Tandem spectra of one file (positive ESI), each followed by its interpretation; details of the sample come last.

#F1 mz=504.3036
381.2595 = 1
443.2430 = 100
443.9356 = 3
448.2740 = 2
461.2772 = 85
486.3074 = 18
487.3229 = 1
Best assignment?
Composition C23H48NNaO7P+; not identified further. A better scan would help confirm this. Some main peaks are unassigned, so the spectrum may be mixed. Observed at 1416 s.

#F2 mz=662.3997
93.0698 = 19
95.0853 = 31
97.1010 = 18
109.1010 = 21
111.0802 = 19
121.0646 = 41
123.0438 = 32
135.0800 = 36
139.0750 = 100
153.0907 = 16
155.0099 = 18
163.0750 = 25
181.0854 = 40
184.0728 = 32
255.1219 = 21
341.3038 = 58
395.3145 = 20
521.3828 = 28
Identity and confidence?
Losses from the precursor: C2H8NO4P to 521.3828. Fragments with one fitting formula: 123.0438 C7H7O2+, 121.0646 C8H9O+, 111.0802 C7H11O+, 109.1010 C8H13+, 97.1010 C7H13+, 95.0853 C7H11+, 93.0698 C7H9+. Ranked ion formulas (unconfirmed): C33H61NO10P+ (100% of fragment height). Observed at 1418 s.

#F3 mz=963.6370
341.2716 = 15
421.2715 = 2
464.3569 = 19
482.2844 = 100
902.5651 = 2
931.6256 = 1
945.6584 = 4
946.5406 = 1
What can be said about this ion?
Composition C46H97N2O14P2+; not identified further. A better scan would help confirm this. Observed at 1422 s.

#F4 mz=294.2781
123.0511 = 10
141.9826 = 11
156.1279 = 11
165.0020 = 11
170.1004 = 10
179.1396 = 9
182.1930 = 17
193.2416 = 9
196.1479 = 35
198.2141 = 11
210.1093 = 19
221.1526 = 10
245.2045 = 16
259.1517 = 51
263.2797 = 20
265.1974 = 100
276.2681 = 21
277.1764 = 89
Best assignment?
Ion formula probably C19H36NO+. Some main peaks are unassigned, so the spectrum may be mixed. Observed at 1423 s.

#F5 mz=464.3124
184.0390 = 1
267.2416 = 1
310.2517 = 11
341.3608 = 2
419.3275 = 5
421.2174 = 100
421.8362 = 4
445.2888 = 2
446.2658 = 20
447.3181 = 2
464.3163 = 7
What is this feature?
Composition C23H47NO6P+; not identified further. A better scan would help confirm this. Some main peaks are unassigned, so the spectrum may be mixed. Observed at 1424 s.

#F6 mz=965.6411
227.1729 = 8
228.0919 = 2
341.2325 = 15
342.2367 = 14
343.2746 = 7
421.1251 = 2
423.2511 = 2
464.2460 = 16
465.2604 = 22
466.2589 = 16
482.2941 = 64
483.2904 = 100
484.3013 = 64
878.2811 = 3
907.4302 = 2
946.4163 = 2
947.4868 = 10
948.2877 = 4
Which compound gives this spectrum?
Ion formula probably C46H97N2O14P2+. The selected precursor is its M+2 isotope peak. Observed at 1428 s.

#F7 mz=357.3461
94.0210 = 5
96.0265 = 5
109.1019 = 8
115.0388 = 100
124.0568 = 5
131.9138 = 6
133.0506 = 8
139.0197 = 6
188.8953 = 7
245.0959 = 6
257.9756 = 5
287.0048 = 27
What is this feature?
Fragments with one fitting formula: 133.0506 C6H5N4+, 115.0388 C5H7O3+. Observed at 1432 s.

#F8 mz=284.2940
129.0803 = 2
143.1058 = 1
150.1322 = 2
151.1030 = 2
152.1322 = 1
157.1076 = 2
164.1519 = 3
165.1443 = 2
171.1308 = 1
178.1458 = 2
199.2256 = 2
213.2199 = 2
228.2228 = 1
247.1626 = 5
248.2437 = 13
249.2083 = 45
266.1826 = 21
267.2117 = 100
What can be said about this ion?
Ion formula probably C18H38NO+. Some main peaks are unassigned, so the spectrum may be mixed. Observed at 1437 s.

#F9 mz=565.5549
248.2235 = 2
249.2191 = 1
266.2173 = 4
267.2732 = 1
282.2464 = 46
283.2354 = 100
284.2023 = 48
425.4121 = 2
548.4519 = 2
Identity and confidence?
Ion formula probably C36H71N2O2+. The selected precursor is its M+2 isotope peak. Observed at 1443 s.

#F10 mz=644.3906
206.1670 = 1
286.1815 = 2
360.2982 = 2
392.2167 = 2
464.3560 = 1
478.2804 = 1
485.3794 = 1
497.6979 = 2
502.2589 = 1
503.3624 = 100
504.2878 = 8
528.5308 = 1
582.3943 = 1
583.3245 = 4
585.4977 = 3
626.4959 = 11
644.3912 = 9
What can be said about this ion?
Ion formula probably C33H59NO9P+. Likely class: Glycerophospholipids. A better scan would help confirm this. Observed at 1453 s.
Peak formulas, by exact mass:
644.3912 C33H59NO9P+ (precursor)
503.3624 C31H52O3P+

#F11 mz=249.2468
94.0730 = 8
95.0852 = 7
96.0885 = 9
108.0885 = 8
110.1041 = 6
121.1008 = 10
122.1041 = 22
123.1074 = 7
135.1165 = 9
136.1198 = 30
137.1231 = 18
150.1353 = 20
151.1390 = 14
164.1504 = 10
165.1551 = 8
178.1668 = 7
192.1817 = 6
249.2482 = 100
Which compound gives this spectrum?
No confident match or formula. Observed at 1464 s.

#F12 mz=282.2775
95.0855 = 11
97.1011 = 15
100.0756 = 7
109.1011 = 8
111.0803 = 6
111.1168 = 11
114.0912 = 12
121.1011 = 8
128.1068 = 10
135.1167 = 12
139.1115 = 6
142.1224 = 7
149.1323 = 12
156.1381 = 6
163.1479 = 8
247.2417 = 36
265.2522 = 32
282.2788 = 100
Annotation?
A weak lead: FA 18:1 amide, C18H35NO, [M+H]+. Observed at 1466 s.
Peak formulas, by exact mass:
282.2788 C18H36NO+ (precursor)
265.2522 C18H33O+ (loss of NH3)
247.2417 C18H31+ (loss of H2O + NH3)
156.1381 C9H18NO+
149.1323 C11H17+
142.1224 C8H16NO+
139.1115 C9H15O+
135.1167 C10H15+
128.1068 C7H14NO+
121.1011 C9H13+
114.0912 C6H12NO+
111.1168 C8H15+
111.0803 C7H11O+
109.1011 C8H13+
100.0756 C5H10NO+
97.1011 C7H13+
95.0855 C7H11+

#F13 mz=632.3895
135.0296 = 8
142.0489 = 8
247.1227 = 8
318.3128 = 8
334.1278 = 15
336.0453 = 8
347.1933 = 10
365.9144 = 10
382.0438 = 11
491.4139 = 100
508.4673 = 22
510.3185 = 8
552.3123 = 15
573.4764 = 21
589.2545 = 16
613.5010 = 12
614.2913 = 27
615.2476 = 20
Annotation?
Composition C32H59NO9P+; not identified further. A better scan would help confirm this. Observed at 1467 s.

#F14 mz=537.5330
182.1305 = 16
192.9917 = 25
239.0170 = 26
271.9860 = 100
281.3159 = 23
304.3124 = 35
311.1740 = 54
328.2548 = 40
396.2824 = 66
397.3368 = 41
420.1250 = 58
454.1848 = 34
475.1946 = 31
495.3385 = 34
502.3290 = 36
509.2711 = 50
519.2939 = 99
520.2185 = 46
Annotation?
Likely siloxane background ion. A better scan would help confirm this. Observed at 1470 s.

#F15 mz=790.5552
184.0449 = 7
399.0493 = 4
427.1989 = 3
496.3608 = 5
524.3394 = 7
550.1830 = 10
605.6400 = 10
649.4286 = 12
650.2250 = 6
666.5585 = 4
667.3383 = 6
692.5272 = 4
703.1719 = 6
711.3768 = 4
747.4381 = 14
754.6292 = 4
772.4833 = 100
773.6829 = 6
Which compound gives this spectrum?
Ion formula probably C42H81NO10P+. Some main peaks are unassigned, so the spectrum may be mixed. Observed at 1473 s.

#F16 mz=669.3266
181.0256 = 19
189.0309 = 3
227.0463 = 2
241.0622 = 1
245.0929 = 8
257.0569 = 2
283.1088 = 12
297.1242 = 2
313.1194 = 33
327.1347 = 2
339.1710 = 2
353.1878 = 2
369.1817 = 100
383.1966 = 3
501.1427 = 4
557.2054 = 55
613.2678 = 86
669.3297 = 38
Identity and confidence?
Losses from the precursor: C4H8 to 613.2678. Ranked ion formulas (unconfirmed): C41H46N2NaO5+ (100% of fragment height). Observed at 1481 s.

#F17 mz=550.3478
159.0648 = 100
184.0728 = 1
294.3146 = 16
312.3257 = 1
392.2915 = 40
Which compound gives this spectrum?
[M+H]+ of C27H52NO8P; a weak lead is CCCCCCCCCCCCC=COCC(COP(=O)(O)OCCNC(=O)CCCCC)OC(C)=O or something close to it. Likely class: Glycerophospholipids. Observed at 1494 s.
Peak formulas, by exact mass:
392.2915 C20H43NO4P+
294.3146 C20H40N+
159.0648 C7H11O4+

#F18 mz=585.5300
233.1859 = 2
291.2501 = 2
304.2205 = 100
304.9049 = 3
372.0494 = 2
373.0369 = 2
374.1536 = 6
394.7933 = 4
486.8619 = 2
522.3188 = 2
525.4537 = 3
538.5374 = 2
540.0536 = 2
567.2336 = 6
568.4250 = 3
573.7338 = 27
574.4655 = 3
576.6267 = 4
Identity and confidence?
Composition C36H70N2NaO2+; not identified further. Another ion of the same compound would help confirm this. Observed at 1500 s.

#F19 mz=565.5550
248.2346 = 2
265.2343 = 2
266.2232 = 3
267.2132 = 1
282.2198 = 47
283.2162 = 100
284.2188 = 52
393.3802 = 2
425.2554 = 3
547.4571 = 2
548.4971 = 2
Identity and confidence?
Ion formula probably C36H71N2O2+. The selected precursor is its M+2 isotope peak. Observed at 1505 s.

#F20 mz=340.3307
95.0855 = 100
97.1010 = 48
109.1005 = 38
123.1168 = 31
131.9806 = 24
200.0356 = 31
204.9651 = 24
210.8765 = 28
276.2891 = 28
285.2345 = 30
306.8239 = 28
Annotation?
Fragments with one fitting formula: 123.1168 C9H15+, 109.1005 C8H13+, 97.1010 C7H13+, 95.0855 C7H11+. Ranked ion formulas (unconfirmed): C20H42N3O+ (44% of fragment height). Observed at 1506 s.

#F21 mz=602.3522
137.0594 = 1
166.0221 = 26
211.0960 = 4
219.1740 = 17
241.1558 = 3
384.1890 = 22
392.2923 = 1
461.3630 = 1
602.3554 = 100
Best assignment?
Likely Cn1c(=O)n(Cc2cc(C(C)(C)C)c(O)c(C(C)(C)C)c2)c(=O)n(Cc2cc(C(C)(C)C)c(O)c(C(C)(C)C)c2)c1=O (C34H49N3O5, [M+Na]+). Likely class: Benzene and substituted derivatives. Observed at 1507 s.
Peak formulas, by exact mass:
602.3554 C34H49N3NaO5+ (precursor)
384.1890 C19H27N3NaO4+
241.1558 C15H22NaO+
219.1740 C15H23O+ (piece *Cc1cc(C(C)(C)C)c(O)c(C(C)(C)C)c1)
211.0960 C11H15O4+
166.0221 C4H5N3NaO3+
137.0594 C8H9O2+
Ranked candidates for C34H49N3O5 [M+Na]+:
77% Cn1c(=O)n(Cc2cc(C(C)(C)C)c(O)c(C(C)(C)C)c2)c(=O)n(Cc2cc(C(C)(C)C)c(O)c(C(C)(C)C)c2)c1=O
23% something else

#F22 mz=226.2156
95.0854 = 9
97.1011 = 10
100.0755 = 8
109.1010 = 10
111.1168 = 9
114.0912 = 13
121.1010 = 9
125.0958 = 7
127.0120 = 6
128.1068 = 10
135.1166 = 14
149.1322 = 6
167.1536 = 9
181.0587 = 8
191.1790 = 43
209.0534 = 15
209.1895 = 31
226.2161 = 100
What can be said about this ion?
A weak lead: FA 14:1 amide, C14H27NO, [M+H]+. Observed at 1509 s.
Peak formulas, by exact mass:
226.2161 C14H28NO+ (precursor)
209.1895 C14H25O+ (loss of NH3)
191.1790 C14H23+ (loss of H2O + NH3)
149.1322 C11H17+ (loss of C3H11NO)
128.1068 C7H14NO+ (loss of C7H14)
125.0958 C8H13O+
121.1010 C9H13+
114.0912 C6H12NO+
111.1168 C8H15+
109.1010 C8H13+
100.0755 C5H10NO+
97.1011 C7H13+
95.0854 C7H11+

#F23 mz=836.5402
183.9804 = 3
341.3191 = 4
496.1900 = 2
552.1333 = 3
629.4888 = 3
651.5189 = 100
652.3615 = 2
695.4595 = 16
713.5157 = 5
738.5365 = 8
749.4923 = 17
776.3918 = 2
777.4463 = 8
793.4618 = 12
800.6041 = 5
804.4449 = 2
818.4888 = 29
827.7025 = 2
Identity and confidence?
Composition C46H79NO10P+; not identified further. Likely class: Glycerophospholipids. A better scan would help confirm this. Observed at 1518 s.
Peak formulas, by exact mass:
651.5189 C39H71O7+
341.3191 C25H41+

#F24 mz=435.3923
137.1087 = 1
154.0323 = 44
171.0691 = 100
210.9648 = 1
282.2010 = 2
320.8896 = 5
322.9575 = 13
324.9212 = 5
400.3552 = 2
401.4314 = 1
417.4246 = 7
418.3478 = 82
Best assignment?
Composition C27H51N2O2+; not identified further. A better scan would help confirm this. Some main peaks are unassigned, so the spectrum may be mixed. Observed at 1530 s.

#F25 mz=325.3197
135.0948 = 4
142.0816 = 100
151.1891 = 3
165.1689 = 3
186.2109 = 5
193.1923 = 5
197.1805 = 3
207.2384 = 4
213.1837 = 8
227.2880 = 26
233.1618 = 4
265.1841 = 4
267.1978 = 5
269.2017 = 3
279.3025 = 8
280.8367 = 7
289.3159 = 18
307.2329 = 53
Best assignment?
Composition C20H41N2O+; not identified further. A better scan would help confirm this. Some main peaks are unassigned, so the spectrum may be mixed. Observed at 1532 s.

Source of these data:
Source: Mus musculus
Instrument: LTQ Orbitrap Velos
This injection: time: 2 days; extract: MPLEx chloroform/methanol, lipid phase; material: brain cortex; strain: C57BL/6J; treatment: mock (PBS); method: LC-MS/MS lipidomics, positive mode, C18 150 mm
Project: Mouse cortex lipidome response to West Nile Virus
Tags: omics, lipidomics, WNV
Accession: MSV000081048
